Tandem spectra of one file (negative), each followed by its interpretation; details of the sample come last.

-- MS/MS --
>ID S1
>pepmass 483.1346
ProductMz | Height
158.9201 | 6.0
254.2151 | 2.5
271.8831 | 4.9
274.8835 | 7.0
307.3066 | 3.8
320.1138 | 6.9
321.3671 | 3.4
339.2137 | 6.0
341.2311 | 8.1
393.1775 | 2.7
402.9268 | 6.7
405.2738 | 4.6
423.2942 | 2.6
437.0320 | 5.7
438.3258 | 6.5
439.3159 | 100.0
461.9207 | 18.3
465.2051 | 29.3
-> Best ion formula, uncertain: C18H27O15-. This ion alone may not settle the call. Much of the strong signal is not assigned to this ion. The spectrum may be mixed. Elutes at 31.7 min. CE 35.

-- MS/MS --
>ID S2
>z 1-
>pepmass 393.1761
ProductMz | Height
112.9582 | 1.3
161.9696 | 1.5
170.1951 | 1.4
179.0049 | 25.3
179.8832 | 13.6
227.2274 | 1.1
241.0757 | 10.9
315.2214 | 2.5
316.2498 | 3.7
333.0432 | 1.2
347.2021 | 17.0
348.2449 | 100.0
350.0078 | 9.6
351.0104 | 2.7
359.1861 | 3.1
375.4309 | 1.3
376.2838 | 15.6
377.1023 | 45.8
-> Ion formula C17H29O10-; adduct and structure open. This scan alone may not settle the call. Much of the strong signal is not assigned to this ion. Elutes at 31.9 min. CE 35.

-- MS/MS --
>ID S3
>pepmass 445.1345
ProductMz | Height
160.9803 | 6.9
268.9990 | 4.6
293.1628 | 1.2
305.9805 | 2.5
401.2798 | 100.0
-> Best ion formula, uncertain: C19H25O12-. This scan alone may not settle the call. Much of the strong signal is not assigned to this ion. Elutes at 31.4 min. CE 35.

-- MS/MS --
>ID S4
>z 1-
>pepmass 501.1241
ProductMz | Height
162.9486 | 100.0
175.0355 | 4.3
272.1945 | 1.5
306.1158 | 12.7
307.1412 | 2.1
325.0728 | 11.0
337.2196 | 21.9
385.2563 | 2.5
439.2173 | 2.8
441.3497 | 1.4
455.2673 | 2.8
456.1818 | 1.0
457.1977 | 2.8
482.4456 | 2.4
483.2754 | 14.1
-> Ion formula C21H25O14-; adduct and structure open. This scan alone may not settle the call. Much of the strong signal is not assigned to this ion. Elutes at 32.2 min. CE 35.

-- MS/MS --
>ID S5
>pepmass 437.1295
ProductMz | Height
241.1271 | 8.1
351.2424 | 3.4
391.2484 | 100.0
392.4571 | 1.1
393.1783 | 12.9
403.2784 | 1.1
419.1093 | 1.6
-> Best ion formula, uncertain: C17H25O13-. This scan alone may not settle the call. Much of the strong signal is not assigned to this ion. Elutes at 31.3 min. CE 35.

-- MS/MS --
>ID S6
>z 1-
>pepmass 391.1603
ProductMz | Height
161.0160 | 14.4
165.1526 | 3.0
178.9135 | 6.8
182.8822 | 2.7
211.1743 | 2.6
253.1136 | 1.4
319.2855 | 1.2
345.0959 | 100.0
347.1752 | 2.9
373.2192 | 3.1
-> Best ion formula, uncertain: C17H27O10-. This scan alone may not settle the call. Much of the strong signal is not assigned to this ion. Elutes at 32.2 min. CE 35.

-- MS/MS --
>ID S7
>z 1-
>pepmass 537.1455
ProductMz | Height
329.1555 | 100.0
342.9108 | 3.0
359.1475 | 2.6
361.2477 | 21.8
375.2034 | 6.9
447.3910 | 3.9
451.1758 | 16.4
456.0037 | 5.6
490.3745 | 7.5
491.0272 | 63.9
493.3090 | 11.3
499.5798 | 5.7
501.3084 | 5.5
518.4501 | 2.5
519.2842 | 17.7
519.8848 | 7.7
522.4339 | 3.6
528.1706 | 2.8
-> Best ion formula, uncertain: C21H29O16-. This scan alone may not settle the call. Much of the strong signal is not assigned to this ion. Elutes at 31.3 min. CE 35.

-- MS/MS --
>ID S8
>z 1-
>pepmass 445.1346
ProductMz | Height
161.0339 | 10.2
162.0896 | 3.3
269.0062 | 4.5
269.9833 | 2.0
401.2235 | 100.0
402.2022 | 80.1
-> Best ion formula, uncertain: C19H25O12-. This scan alone may not settle the call. Much of the strong signal is not assigned to this ion. Elutes at 31.5 min. CE 35.

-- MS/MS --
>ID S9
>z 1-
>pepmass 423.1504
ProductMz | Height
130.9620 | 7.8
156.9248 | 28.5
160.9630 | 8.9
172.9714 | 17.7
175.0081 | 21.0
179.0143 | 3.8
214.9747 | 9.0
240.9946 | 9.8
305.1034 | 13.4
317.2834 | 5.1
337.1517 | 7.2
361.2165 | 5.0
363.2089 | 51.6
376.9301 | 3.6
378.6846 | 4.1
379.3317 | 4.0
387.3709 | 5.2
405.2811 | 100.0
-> Ion formula C17H27O12-; adduct and structure open. This scan alone may not settle the call. Much of the strong signal is not assigned to this ion. Elutes at 32.1 min. CE 35.

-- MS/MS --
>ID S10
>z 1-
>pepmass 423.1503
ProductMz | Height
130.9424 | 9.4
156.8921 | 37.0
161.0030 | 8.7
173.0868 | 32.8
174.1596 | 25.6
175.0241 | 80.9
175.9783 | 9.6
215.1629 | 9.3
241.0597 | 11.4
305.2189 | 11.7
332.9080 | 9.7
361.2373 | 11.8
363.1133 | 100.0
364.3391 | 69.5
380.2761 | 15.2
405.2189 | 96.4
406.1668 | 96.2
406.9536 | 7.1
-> Best ion formula, uncertain: C17H27O12-. Much of the strong signal is not assigned to this ion. Elutes at 32.2 min. CE 35.

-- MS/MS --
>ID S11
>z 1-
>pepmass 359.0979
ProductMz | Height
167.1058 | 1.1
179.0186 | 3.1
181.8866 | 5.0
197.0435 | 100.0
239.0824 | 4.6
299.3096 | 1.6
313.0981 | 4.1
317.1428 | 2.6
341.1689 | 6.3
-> Ion formula C15H19O10-; adduct and structure open. This scan alone may not settle the call. Much of the strong signal is not assigned to this ion. Elutes at 32.3 min. CE 35.

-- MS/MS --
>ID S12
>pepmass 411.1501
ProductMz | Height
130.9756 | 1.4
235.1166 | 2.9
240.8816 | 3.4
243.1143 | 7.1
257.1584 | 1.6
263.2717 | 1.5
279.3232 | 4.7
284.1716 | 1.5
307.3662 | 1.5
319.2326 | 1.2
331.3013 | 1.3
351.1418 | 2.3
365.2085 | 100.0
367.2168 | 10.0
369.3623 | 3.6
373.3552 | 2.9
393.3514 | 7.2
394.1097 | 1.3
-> Ion formula C16H27O12-; adduct and structure open. This scan alone may not settle the call. Much of the strong signal is not assigned to this ion. Elutes at 31.6 min. CE 35.

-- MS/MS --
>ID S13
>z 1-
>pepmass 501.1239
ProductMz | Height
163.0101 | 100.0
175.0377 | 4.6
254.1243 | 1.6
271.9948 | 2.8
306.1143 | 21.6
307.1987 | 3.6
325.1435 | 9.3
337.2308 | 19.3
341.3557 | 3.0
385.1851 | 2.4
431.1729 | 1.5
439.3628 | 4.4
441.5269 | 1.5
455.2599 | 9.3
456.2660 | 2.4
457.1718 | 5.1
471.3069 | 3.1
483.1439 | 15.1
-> Ion formula C21H25O14-; adduct and structure open. This scan alone may not settle the call. Elutes at 32.2 min. CE 35.

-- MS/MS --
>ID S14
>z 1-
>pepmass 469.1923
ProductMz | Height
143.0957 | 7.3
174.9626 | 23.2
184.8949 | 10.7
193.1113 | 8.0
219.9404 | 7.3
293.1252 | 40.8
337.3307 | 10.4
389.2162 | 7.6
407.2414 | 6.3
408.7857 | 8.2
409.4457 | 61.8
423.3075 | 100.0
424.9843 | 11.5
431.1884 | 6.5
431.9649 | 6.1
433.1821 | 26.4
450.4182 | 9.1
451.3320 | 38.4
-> Best ion formula, uncertain: C19H33O13-. Much of the strong signal is not assigned to this ion. Elutes at 32.3 min. CE 35.

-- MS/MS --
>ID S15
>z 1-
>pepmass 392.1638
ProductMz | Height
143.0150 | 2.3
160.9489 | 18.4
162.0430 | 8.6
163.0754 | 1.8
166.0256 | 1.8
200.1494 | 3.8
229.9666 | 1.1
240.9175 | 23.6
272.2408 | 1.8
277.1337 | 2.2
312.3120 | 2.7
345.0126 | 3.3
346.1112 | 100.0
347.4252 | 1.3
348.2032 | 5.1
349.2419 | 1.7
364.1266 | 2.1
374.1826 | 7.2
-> Best ion formula, uncertain: C17H27O10-. What was isolated is the M+1 isotope of that ion. Elutes at 32.0 min. CE 35.

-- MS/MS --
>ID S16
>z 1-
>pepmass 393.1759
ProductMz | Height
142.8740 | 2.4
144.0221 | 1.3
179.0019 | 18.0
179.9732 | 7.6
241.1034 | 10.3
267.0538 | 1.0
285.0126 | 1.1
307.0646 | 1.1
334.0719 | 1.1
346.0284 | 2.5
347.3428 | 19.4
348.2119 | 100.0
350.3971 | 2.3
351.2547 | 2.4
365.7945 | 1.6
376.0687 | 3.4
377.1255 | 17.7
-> Ion formula C17H29O10-; adduct and structure open. This scan alone may not settle the call. Much of the strong signal is not assigned to this ion. Elutes at 31.8 min. CE 35.

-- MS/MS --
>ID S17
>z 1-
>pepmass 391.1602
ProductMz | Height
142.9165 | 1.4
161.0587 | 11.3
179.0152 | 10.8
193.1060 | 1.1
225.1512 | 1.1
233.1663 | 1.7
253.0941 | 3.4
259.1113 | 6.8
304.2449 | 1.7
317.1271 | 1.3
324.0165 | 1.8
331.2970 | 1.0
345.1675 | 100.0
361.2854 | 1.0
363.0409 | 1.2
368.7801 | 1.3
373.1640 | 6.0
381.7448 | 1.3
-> Best ion formula, uncertain: C17H27O10-. This scan alone may not settle the call. Much of the strong signal is not assigned to this ion. Elutes at 31.7 min. CE 35.

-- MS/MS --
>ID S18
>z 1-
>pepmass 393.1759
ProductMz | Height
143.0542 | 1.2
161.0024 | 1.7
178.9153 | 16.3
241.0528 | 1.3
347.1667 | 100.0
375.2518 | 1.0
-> Best ion formula, uncertain: C17H29O10-. Elutes at 31.8 min. CE 35.

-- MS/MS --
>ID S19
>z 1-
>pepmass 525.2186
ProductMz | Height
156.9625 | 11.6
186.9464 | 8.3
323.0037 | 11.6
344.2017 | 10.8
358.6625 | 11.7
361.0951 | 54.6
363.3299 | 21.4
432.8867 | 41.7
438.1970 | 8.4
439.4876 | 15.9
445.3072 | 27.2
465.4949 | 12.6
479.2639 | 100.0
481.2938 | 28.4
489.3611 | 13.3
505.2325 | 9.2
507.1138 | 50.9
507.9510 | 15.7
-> Best ion formula, uncertain: C22H37O14-. This scan alone may not settle the call. Much of the strong signal is not assigned to this ion. Elutes at 32.0 min. CE 35.

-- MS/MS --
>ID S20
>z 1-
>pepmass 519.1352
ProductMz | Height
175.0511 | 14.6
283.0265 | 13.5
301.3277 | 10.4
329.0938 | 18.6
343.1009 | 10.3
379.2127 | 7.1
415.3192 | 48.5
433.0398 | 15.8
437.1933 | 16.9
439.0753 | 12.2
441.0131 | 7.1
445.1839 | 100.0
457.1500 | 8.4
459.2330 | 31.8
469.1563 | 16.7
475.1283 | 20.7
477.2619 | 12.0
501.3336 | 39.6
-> Best ion formula, uncertain: C21H27O15-. This ion alone may not settle the call. Much of the strong signal is not assigned to this ion. The spectrum may be mixed. Elutes at 31.5 min. CE 35.

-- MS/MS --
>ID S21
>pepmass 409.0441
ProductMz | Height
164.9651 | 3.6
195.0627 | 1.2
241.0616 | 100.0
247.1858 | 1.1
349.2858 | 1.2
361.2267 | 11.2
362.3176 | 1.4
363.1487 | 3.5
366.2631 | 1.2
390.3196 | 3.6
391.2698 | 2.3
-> Candidate ion formulas, none certain: C17H14ClN2O8-, score 0.17. Elutes at 31.9 min. CE 35.

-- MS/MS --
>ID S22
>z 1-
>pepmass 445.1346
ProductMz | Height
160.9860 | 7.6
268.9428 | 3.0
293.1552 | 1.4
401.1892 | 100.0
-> Best ion formula, uncertain: C19H25O12-. This scan alone may not settle the call. Much of the strong signal is not assigned to this ion. Elutes at 31.4 min. CE 35.

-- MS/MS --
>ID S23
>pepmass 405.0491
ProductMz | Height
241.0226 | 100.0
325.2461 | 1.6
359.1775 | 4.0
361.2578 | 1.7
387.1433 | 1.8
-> Candidate ion formulas, none certain: C23H18BrO2-, score 0.37. The spectrum may be mixed. Elutes at 32.3 min. CE 35.

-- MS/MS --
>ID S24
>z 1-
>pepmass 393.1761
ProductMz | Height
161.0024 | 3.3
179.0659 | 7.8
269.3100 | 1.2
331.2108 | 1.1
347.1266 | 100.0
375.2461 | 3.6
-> Ion formula C17H29O10-; adduct and structure open. This scan alone may not settle the call. Much of the strong signal is not assigned to this ion. Elutes at 32.4 min. CE 35.

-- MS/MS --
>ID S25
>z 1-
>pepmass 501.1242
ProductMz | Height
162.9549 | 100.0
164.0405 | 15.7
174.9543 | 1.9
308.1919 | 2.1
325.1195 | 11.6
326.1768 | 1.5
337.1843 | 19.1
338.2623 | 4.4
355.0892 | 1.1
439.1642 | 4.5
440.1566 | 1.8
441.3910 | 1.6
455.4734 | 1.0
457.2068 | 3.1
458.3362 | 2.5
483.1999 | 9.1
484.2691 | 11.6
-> Ion formula C21H25O14-; adduct and structure open. This scan alone may not settle the call. Much of the strong signal is not assigned to this ion. Elutes at 32.2 min. CE 35.

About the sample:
Listed for the study as a whole: Petroselinum crispum, blank sample
MS platform: LTQ-FT (Thermo Fisher Scientific)
This injection: tissue: root; treatment: cultivation shelf grown; organism: Petroselinum crispum; cultivar: Paramount
Data set: LC-MS analysis of parsley
